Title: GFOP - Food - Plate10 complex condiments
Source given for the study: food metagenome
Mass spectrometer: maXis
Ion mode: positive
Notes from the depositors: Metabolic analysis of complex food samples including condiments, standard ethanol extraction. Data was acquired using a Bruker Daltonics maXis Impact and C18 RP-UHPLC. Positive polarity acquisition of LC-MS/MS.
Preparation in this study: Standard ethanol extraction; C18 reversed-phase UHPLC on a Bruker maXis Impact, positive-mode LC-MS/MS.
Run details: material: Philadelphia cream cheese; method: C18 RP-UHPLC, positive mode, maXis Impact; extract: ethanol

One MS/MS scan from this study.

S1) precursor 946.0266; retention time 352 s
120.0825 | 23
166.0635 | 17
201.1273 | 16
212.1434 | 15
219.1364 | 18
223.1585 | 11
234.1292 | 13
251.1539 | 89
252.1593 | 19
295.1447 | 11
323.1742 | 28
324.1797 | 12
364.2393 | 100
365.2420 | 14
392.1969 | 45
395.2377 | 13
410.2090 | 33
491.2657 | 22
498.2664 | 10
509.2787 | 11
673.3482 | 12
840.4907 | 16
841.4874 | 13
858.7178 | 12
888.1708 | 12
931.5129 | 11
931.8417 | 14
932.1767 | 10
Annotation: Formula: undetermined. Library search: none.
